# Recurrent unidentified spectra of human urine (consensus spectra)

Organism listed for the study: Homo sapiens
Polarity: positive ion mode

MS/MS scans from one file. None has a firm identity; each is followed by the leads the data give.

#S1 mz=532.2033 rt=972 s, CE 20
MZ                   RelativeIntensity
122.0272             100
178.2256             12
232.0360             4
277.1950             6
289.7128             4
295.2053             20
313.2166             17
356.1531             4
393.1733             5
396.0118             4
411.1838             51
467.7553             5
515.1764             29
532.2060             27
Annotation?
Precursor loses NH3 to 515.1764. Fragments: 411.1838 C21H31O6S+, 122.0272 C3H8NO2S+. Ion formula probably C24H38NO8S2+.

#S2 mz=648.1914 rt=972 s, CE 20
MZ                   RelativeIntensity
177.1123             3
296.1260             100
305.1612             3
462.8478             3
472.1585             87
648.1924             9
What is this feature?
Precursor loses C6H8O6 to 472.1585. Main product ions: 472.1585 C22H27NNaO9+, 296.1260 C16H19NNaO3+. Ion formula probably C28H35NNaO15+.

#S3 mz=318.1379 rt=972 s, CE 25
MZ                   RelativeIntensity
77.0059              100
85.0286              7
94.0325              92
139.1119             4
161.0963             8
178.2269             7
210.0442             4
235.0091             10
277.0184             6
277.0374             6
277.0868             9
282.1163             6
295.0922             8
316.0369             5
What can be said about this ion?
By mass alone: 85.0286 C4H5O2+. Candidate ion formulas, none certain: C14H24NO5S+ (score 0.32, explains 58%). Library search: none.

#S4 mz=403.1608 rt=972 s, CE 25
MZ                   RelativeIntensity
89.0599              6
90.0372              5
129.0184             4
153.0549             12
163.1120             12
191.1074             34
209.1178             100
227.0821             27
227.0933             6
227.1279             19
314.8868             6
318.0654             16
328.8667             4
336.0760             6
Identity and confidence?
Precursor loses C6H8O6 to 227.1279. Ion formula probably C18H27O10+. May be an in-source fragment.

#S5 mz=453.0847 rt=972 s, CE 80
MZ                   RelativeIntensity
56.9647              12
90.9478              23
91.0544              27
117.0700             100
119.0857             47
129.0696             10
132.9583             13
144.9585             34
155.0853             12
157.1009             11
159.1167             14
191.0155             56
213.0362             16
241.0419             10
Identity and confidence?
Candidate ion formulas, none certain: C18H24NaO8P2+ (score 0.53, explains 75%). Top candidate: [M+Na]+ of C18H24O8P2. Under C18H24NaO8P2+: fragment formulas: 159.1167 C12H15+, 157.1009 C12H13+, 155.0853 C12H11+, 119.0857 C9H11+, 117.0700 C9H9+, 91.0544 C7H7+. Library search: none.

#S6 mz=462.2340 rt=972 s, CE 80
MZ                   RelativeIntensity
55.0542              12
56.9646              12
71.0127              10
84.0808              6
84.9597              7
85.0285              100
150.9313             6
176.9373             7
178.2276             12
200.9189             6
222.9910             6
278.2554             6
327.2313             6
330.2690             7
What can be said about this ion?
Ion formula C21H36NO10+; adduct and structure open. A better scan would help confirm this.

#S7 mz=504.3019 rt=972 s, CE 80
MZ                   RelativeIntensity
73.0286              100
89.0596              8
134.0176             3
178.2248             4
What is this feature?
By mass alone: 89.0596 C4H9O2+, 73.0286 C3H5O2+. Formula: undetermined. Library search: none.

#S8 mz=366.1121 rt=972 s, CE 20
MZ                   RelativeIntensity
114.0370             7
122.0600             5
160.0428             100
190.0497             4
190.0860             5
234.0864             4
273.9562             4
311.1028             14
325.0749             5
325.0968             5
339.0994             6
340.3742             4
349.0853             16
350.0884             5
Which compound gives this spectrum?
Precursor loses NH3 to 349.0853. Main product ions: 349.0853 C16H17N2O5S+, 160.0428 C6H10NO2S+, 114.0370 C5H8NS+. [M+H]+ of C16H19N3O5S; a weak lead is Amoxicillin, CC1(C)SC2C(NC(=O)C(N)c3ccc(O)cc3)C(=O)N2C1C(=O)O or something close to it.
Candidates for C16H19N3O5S [M+H]+, with the chance of each: Amoxicillin, CC1(C)SC2C(NC(=O)C(N)c3ccc(O)cc3)C(=O)N2C1C(=O)O (16%); amoxicillin diketopiperazine, CC1(C)SC(C2NC(=O)C(c3ccc(O)cc3)NC2=O)NC1C(=O)O (5%); something else (79%)

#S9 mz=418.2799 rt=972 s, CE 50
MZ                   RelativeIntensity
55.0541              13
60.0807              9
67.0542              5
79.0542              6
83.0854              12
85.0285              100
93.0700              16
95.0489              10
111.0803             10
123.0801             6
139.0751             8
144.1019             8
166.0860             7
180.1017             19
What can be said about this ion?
Main product ions: 180.1017 C10H14NO2+, 85.0285 C4H5O2+. Ion formula probably C21H40NO7+.

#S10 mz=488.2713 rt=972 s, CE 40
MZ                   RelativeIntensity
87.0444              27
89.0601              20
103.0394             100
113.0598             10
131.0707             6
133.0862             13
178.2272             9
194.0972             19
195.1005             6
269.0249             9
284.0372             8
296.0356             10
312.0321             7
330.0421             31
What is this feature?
Likely formula C20H38O12 ([M+NH4]+, ion C20H42NO12+). A better scan would help confirm this.

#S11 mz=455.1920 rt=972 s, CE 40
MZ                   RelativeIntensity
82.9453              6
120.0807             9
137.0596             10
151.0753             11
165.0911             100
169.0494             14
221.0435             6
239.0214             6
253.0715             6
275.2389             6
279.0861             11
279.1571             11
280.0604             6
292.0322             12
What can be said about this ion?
Ion formula probably C22H31O10+. Another ion of the same compound would help confirm this.

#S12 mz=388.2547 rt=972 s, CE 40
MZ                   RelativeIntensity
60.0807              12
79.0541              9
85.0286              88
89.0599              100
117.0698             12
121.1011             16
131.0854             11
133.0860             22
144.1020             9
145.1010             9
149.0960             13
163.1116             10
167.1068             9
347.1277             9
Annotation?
Assigned ions: 149.0960 C10H13O+, 133.0860 C6H13O3+, 121.1011 C9H13+, 117.0698 C9H9+, 89.0599 C4H9O2+, 85.0286 C4H5O2+. Tentatively Octaethylene glycol, OCCOCCOCCOCCOCCOCCOCCOCCO (C16H34O9, [M+NH4]+).
Candidates for C16H34O9 [M+NH4]+, with the chance of each: Octaethylene glycol, OCCOCCOCCOCCOCCOCCOCCOCCO (54%); something else (46%)

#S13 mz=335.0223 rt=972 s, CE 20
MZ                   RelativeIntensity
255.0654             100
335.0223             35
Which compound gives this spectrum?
Precursor loses SO3 to 255.0654. Ion formula probably C15H11O7S+.

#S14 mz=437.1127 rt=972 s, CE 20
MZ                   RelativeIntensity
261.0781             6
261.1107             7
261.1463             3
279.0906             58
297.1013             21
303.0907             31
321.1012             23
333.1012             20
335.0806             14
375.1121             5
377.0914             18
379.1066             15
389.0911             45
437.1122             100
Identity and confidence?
Precursor loses C2H4O2 to 377.0914. Candidate ion formulas, none certain: C17H25O11S+ (score 0.09, explains 89%). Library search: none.

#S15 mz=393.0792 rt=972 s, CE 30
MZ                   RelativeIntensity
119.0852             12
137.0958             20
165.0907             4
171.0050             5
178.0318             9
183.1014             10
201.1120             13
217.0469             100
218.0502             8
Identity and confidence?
Precursor loses C6H8O6 to 217.0469. Fragments: 217.0469 C10H10NaO4+, 183.1014 C10H15O3+, 137.0958 C9H13O+, 119.0852 C9H11+. Likely formula C16H18O10 ([M+Na]+, ion C16H18NaO10+).
Candidates for C16H18O10 [M+Na]+, with the chance of each: CCOC(=O)c1ccccc1C(=O)OC1OC(C(=O)O)C(O)C(O)C1O (12%); something else (88%)

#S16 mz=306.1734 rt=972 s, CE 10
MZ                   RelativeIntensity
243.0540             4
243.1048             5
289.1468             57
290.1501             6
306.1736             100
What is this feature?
Precursor loses NH3 to 289.1468. Candidate ion formulas, none certain: C14H28NO4S+ (score 0.77, explains 58%); C17H25ClN3+ (score 0.23, explains 32%). Top candidate: [M+H]+ of C14H27NO4S. Under C14H28NO4S+: main product ions: 289.1468 C14H25O4S+, 243.1048 C12H19O3S+. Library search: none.

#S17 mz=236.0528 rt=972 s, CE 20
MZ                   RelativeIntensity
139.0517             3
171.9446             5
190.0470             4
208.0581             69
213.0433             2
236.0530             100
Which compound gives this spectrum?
Precursor loses CO to 208.0581. Candidate ion formulas, none certain: C7H14N3O2S2+ (score 0.22, explains 47%). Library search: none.

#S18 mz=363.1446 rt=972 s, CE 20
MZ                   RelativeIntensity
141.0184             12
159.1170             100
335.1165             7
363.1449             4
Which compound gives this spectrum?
Main product ions: 159.1170 C12H15+, 141.0184 C6H5O4+. Ion formula probably C19H23O7+.

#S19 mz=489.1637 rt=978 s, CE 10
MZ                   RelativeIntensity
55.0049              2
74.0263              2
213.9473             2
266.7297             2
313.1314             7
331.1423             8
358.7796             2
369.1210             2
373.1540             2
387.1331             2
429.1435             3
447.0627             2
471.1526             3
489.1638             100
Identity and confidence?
Precursor loses H2O to 471.1526, C2H4O2 to 429.1435, C6H8O6 to 313.1314. Candidate ion formulas, none certain: C25H26N2NaO7+ (score 0.61, explains 47%). Top candidate: [M+Na]+ of C25H26N2O7. Under C25H26N2NaO7+: peaks explained: 471.1526 C25H24N2NaO6+, 429.1435 C23H22N2NaO5+, 331.1423 C19H20N2NaO2+, 313.1314 C19H18N2NaO+. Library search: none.

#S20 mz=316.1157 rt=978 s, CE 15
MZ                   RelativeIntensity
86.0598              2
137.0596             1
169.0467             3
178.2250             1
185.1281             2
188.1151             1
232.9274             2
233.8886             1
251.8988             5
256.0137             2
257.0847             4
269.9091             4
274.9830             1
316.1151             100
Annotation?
Ion formula C15H19NNaO5+; adduct and structure open. Another ion of the same compound would help confirm this.

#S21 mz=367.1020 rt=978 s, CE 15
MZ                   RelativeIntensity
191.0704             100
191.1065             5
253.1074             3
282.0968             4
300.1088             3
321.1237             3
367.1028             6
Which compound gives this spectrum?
Precursor loses C6H8O6 to 191.0704. Candidate ion formulas, none certain: C17H19O9+ (score 0.26, explains 55%). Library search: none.

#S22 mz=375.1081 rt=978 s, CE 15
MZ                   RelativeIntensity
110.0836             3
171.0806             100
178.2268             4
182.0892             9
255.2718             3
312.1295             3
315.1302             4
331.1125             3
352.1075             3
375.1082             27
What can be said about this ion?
Ion formula probably C19H19O8+. May be an in-source fragment.

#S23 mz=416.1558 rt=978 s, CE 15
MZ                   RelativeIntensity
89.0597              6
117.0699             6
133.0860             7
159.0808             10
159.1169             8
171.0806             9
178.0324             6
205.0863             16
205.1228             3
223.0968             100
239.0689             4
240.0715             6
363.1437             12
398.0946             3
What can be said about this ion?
Likely formula C18H22O10 ([M+NH4]+, ion C18H26NO10+).

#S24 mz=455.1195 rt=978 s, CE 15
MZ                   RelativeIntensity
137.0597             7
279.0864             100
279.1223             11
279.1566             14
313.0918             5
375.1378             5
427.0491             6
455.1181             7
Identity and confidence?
Precursor loses C6H8O6 to 279.0864. Main product ions: 313.0918 C14H17O8+, 279.1223 C15H19O5+, 279.0864 C14H15O6+, 137.0597 C8H9O2+. Ion formula probably C20H23O12+.
Candidates for C20H22O12 [M+H]+, with the chance of each: CC(C)(O)C1Oc2c(cc3ccc(=O)oc3c2OC2OC(C(=O)O)C(O)C(O)C2O)C1O (15%); something else (85%)

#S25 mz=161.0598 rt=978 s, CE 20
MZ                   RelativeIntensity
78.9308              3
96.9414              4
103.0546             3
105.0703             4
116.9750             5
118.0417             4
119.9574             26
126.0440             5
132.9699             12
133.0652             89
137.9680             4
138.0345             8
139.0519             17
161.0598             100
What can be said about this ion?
Precursor loses CO to 133.0652. Ion formula probably C10H9O2+. This spectrum alone may not be enough to confirm it.

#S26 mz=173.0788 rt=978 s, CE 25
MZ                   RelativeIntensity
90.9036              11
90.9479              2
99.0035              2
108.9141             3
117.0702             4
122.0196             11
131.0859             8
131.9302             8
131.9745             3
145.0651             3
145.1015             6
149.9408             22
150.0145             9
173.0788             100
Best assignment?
Ion formula probably C6H14NaO4+. This spectrum alone may not be enough to confirm it.

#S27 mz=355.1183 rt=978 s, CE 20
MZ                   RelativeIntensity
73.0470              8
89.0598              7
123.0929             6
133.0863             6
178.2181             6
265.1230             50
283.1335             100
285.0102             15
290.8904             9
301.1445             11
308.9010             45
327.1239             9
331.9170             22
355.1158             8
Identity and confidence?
Assigned ions: 283.1335 C18H19O3+, 265.1230 C18H17O2+. Ion formula probably C20H19O6+.

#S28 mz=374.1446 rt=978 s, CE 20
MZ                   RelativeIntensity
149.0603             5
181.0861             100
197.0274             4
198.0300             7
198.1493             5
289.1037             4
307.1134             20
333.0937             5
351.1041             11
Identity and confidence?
Likely formula C16H20O9 ([M+NH4]+, ion C16H24NO9+). A better scan would help confirm this.

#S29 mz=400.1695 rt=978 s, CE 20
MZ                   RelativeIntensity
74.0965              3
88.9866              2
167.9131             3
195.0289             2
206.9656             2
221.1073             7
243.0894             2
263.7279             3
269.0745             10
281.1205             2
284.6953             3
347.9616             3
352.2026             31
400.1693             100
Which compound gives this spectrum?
Main product ions: 352.2026 C21H26N3O2+, 269.0745 C15H13N2OS+, 221.1073 C15H13N2+. Likely Quetiapine Sulfoxide, [O-][S+]1c2ccccc2N=C(N2CCN(CCOCCO)CC2)c2ccccc21 (C21H25N3O3S, [M+H]+).
Candidates for C21H25N3O3S [M+H]+, with the chance of each: Quetiapine Sulfoxide, [O-][S+]1c2ccccc2N=C(N2CCN(CCOCCO)CC2)c2ccccc21 (87%); 7-Hydroxy Quetiapine, OCCOCCN1CCN(C2=Nc3ccc(O)cc3Sc3ccccc32)CC1 (3%); something else (10%)
